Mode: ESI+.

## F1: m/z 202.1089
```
79.0306 3.5
80.0380 1.6
81.0460 1.8
93.0453 5.4 C5H5N2+
95.0616 3.4
97.0775 1.1
98.0726 1.4
102.0932 1.2
107.0619 1.4
109.0772 1.1
110.0723 1.1
119.0614 2.6
120.0560 12.4 C6H6N3+ (loss of C4H6N2)
121.0650 4.1
122.0730 3.4
123.0807 1.6
124.0886 10.2
134.0732 5.2
135.0682 3.5
136.0884 3.5
137.0833 1.2
148.0884 1.1
160.0879 2.2
161.0822 100.0 C8H9N4+ (loss of C2H3N)
162.0891 8.5
162.1040 2.8
163.0867 1.4
163.0998 5.2
164.1085 1.2
175.1001 3.4
177.1154 1.5
179.0926 15.2
180.0975 1.1
186.1049 1.4
187.1003 1.2
202.1088 25.7 precursor
```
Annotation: The ion is C10H12N5+. A better scan would help confirm this. Confidence 0.98. Observed at 424 s.

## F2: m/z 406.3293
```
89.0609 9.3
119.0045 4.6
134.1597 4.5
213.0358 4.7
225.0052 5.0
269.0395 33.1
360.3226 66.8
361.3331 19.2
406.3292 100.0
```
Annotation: Tentative composition C23H45NNaO3+. A better scan would help confirm this. Observed at 424 s.

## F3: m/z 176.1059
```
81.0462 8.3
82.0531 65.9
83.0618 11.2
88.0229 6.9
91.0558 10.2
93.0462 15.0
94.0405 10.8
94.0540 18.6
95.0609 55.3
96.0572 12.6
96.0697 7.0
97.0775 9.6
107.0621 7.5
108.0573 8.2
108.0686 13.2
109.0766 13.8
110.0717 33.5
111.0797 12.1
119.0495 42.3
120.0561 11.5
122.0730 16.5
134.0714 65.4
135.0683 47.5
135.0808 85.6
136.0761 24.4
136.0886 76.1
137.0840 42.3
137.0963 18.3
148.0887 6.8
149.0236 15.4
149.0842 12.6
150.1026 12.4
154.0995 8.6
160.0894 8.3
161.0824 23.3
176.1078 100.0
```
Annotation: Low-mass fragments fit 136.0761 C8H10NO+, 135.0808 C9H11O+, 134.0714 C7H8N3+, 110.0717 C5H8N3+, 109.0766 C6H9N2+. Often a marker: 136.0761 (tyrosine immonium), 110.0717 (histidine immonium); isomers are possible. Formula: undetermined. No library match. Observed at 425 s.

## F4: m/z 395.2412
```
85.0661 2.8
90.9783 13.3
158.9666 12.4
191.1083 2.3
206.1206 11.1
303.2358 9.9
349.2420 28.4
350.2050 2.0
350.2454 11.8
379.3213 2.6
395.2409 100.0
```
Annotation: Tentative composition C20H36NaO6+. A better scan would help confirm this. Observed at 426 s.

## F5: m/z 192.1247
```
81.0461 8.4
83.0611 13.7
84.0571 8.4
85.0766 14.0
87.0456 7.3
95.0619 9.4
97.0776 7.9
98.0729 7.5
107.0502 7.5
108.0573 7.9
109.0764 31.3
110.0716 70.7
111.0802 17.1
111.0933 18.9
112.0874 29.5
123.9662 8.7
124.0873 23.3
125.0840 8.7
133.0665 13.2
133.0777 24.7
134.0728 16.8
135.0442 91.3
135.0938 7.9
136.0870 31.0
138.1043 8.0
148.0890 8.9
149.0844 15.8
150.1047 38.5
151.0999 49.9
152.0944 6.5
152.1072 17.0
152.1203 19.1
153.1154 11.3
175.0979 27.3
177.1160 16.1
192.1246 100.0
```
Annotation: Tentative composition C9H14N5+. A better scan would help confirm this. Observed at 426 s.

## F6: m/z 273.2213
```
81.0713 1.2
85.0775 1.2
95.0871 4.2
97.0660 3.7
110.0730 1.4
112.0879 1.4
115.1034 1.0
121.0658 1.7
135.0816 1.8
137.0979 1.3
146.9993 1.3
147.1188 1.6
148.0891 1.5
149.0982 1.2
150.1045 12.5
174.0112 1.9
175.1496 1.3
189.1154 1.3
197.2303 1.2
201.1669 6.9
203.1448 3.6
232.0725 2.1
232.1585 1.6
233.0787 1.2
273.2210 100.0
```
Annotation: Tentative composition C19H29O+. A better scan would help confirm this. Observed at 426 s.

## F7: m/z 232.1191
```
83.0610 41.1 C4H7N2+
84.0647 2.6
95.0614 1.9
97.0771 2.6
107.0610 17.4 C6H7N2+
109.0774 2.1
110.0729 9.2
112.0881 6.3 C5H10N3+
116.0310 1.7
122.0731 7.0
124.0248 1.8
124.0881 4.0 C6H10N3+
125.0842 2.1
136.0886 7.5
137.0837 2.1
148.0869 19.8 C8H10N3+ (loss of C3H4N2O)
148.9983 7.4
149.0721 6.8 C8H9N2O+ (loss of C3H5N3)
149.0838 8.6
150.0662 100.0 C7H8N3O+ (loss of C4H6N2)
150.1042 4.0
151.0719 9.0
151.0883 1.8
151.0995 10.2 C9H13NO+•
165.0107 7.5
167.0067 18.5
174.1289 1.8
175.0997 3.6
177.0032 1.8
188.0950 9.8
189.1159 2.7
190.1111 6.7
191.1063 2.1
191.1312 3.9
192.1268 3.0
216.1280 2.1
```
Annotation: Tentative composition C11H14N5O+. Another ion of the same compound would help confirm this. Confidence 0.80. Observed at 426 s.

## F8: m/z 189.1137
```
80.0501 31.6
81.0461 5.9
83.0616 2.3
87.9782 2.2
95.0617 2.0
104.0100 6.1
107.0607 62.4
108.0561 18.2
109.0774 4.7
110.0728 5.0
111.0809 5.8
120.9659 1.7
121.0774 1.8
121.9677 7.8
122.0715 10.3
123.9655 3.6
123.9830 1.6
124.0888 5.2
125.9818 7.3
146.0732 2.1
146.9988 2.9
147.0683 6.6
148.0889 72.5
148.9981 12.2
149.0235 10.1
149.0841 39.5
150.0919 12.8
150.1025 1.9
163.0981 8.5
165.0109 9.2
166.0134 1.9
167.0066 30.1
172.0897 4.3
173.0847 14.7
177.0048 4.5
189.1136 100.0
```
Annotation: Tentative composition C10H13N4+. Observed at 426 s.

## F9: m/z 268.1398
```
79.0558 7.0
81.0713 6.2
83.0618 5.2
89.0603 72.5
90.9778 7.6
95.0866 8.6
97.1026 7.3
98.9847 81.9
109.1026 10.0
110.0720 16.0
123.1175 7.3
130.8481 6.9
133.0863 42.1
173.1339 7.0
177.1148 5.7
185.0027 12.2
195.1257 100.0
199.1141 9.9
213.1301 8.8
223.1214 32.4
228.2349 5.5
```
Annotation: Tentative composition C10H22NO7+. This spectrum alone may not be enough to confirm it. Some main peaks are unassigned, so the spectrum may be mixed. Observed at 427 s.

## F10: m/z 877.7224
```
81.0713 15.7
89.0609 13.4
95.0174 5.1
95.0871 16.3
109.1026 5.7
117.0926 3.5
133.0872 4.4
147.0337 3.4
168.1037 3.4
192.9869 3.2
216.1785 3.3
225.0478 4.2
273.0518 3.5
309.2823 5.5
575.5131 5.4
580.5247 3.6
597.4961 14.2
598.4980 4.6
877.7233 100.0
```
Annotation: The ion is C55H98NaO6+. A better scan would help confirm this. Observed at 427 s.

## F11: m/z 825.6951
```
79.0552 1.5 C6H7+
81.0704 6.9 C6H9+
83.0861 5.3 C6H11+
85.1027 2.4
93.0715 2.0
95.0171 0.5
95.0860 8.6 C7H11+
97.1027 3.8
107.0867 0.9 C8H11+
109.1028 3.7
111.1176 1.4 C8H15+
117.0927 0.7
121.1016 5.0 C9H13+
123.1187 2.7
135.1169 4.3 C10H15+
137.1340 1.0
149.1338 0.9 C11H17+
219.2134 0.6
237.2249 2.5
239.2408 0.6
447.3505 0.7 C28H47O4+
468.9763 0.5
547.4710 5.0
548.4883 2.0
549.4875 8.9
550.4884 3.3
569.4534 7.3 C35H62NaO4+
570.4585 3.2
571.4685 11.8 C35H64NaO4+
572.4730 4.7
825.6936 100.0 precursor
```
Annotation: Tentative composition C51H94NaO6+. Observed at 427 s.

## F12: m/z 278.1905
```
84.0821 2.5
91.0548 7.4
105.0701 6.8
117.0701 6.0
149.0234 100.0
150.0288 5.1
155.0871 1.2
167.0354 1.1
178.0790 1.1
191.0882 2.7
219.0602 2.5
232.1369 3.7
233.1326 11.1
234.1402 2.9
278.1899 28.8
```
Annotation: The ion is C20H24N+. Some main peaks are unassigned, so the spectrum may be mixed. Observed at 428 s.

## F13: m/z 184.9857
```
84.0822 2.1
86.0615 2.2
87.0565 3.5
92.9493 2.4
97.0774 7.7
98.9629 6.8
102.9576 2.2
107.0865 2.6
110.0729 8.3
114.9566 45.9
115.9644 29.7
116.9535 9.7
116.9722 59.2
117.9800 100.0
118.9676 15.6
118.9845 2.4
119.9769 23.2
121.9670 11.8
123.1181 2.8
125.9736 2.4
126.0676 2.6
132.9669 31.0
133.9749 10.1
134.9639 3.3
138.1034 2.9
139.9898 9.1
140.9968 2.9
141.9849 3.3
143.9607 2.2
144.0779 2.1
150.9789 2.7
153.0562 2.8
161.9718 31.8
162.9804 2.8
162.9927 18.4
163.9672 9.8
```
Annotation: Likely inorganic or metal-containing ion. Confidence 0.80. Observed at 428 s.

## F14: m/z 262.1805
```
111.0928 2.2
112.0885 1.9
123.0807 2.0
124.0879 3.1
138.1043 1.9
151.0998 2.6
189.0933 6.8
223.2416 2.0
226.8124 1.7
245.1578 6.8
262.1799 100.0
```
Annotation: Tentative composition C16H24NO2+. Observed at 428 s.

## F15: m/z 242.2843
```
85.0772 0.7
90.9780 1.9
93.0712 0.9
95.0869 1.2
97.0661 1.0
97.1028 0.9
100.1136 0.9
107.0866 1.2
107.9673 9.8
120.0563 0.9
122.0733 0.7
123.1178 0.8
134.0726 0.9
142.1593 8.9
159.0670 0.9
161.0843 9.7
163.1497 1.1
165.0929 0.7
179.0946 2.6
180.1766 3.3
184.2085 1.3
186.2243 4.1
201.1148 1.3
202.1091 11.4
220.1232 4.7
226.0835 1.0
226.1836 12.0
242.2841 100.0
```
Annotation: Tentative composition C16H36N+. Observed at 428 s.

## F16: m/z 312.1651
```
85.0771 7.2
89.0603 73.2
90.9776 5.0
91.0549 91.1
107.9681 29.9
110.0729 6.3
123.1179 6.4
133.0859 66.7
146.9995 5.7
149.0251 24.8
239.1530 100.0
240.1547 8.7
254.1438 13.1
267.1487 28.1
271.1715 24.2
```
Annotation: Low-mass fragments fit 91.0549 C7H7+, 89.0603 C4H9O2+. Often a marker: 91.0549 (benzyl or tropylium), 89.0603 (polyethylene glycol unit); isomers are possible. Formula: undetermined. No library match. Observed at 428 s.

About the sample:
Listed for the study as a whole: Homo sapiens, environmental samples
Acquired on: Orbitrap (Q-Exactive)
Preparation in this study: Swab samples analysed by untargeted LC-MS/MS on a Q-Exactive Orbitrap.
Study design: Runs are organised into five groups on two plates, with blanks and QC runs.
Sample: material: swab
Accession: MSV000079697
